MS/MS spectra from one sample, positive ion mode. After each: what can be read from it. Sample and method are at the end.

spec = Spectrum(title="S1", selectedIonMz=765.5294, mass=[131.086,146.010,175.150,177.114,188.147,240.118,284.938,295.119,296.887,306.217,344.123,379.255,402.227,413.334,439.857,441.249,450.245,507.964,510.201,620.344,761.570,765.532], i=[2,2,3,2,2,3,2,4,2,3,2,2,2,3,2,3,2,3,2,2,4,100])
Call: Best ion formula, uncertain: C38H78NaO13+. This ion alone may not settle the call. Elutes at 7.2 min.

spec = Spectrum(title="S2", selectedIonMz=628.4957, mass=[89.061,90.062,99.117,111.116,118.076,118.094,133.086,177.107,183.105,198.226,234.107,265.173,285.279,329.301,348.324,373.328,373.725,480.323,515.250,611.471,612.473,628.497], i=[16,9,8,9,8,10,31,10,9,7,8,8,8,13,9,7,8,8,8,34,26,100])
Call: Best ion formula, uncertain: C32H70NO10+. A better scan would help confirm this. Elutes at 7.3 min.

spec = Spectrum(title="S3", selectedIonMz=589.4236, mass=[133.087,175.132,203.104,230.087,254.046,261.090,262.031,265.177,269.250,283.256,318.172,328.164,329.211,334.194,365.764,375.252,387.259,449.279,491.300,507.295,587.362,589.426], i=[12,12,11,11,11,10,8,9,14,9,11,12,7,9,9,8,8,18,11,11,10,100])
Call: Best ion formula, uncertain: C30H62NaO9+. This ion alone may not settle the call. Elutes at 7.3 min.

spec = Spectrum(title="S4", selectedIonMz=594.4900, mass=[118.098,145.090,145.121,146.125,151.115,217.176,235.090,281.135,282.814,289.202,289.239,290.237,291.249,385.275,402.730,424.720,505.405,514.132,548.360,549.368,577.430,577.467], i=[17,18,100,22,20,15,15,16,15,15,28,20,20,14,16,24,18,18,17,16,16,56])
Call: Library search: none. No confident formula. Mass differences fit NH3 to 577.467. By mass alone: 118.098 C4H12N3O+. Elutes at 7.4 min.

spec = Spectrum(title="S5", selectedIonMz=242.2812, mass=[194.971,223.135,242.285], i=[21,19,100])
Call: Best ion formula, uncertain: C16H36N+. A better scan would help confirm this. Elutes at 7.5 min.

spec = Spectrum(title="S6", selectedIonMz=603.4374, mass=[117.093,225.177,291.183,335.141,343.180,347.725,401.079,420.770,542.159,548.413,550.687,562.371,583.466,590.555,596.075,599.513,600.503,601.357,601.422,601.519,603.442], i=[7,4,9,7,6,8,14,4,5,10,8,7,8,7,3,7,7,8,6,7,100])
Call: Best ion formula, uncertain: C31H64NaO9+. This ion alone may not settle the call. Elutes at 7.6 min.

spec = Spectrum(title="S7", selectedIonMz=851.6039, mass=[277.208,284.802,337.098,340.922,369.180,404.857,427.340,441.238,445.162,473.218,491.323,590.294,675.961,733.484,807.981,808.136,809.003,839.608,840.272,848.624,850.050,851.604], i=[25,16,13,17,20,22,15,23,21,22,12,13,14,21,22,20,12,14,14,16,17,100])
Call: Best ion formula, uncertain: C43H88NaO14+. This ion alone may not settle the call. Much of the strong signal is not assigned to this ion. Elutes at 7.6 min.

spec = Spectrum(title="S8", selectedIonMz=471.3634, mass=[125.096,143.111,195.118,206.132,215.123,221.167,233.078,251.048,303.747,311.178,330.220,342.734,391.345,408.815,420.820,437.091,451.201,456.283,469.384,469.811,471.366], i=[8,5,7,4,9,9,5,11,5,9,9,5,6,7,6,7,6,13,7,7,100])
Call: Best ion formula, uncertain: C25H52NaO6+. This ion alone may not settle the call. Elutes at 7.7 min.

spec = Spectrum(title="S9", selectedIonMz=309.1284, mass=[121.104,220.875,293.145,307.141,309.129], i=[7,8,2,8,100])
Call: Best ion formula, uncertain: C14H22NaO6+. This ion alone may not settle the call. Elutes at 7.8 min.

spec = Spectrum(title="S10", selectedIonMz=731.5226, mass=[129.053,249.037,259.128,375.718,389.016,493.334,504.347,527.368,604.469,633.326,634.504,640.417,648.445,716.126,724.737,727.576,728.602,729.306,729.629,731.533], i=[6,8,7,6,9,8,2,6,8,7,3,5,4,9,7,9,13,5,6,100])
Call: Best ion formula, uncertain: C38H76NaO11+. This ion alone may not settle the call. Elutes at 8.0 min.

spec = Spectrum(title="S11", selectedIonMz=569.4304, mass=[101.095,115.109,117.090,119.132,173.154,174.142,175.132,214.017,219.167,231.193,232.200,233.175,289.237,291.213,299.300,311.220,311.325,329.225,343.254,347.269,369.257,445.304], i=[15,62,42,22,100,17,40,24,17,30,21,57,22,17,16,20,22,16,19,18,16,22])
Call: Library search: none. No confident formula. Elutes at 8.5 min.

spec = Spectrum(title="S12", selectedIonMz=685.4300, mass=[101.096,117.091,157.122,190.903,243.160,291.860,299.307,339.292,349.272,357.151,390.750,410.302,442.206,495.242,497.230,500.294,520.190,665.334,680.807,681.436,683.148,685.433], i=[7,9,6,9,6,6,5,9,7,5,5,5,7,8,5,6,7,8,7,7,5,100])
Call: Best ion formula, uncertain: C42H63NaO4P+. This ion alone may not settle the call. Elutes at 8.9 min.

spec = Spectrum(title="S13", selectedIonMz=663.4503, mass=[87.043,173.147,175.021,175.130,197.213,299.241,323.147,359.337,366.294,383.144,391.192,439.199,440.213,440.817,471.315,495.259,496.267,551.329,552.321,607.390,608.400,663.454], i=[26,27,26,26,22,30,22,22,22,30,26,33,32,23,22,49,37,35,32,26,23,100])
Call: Best ion formula, uncertain: C42H64O4P+. A better scan would help confirm this. Much of the strong signal is not assigned to this ion. Elutes at 9.0 min.

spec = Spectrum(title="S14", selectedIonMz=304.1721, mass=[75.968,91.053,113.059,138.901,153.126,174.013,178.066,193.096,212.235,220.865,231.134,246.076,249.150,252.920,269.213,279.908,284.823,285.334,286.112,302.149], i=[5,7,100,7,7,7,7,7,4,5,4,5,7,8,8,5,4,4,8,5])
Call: C14H26NO6+; most likely C14H22O6 as [M+NH4]+. No structure assigned. A better scan would help confirm this. Elutes at 9.8 min.
Assigned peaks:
91.053 C7H7+
113.059 C6H9O2+ (C8H17NO4 lost)
153.126 C10H17O+ (C4H9NO5 lost)
Ranked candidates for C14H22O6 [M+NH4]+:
C=C(C)C(=O)OCCOCCOCCOC(=O)C(=C)C: 40%
CC=CC(=O)OCCOCCOCCOC(=O)C=CC: 3%
other: 57%

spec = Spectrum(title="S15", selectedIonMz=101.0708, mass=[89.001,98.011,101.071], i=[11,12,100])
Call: Best ion formula, uncertain: C4H9N2O+. A better scan would help confirm this. Elutes at 10.0 min.

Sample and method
Organism or sample type: Homo sapiens
MS platform: maXis
Preparation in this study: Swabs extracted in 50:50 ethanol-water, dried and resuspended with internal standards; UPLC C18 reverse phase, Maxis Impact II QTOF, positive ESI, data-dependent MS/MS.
Clinical group: healthy
Method: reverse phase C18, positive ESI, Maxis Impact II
Material: skin swab, upper back
Time: Week 3
Study: Lululemon clothes study
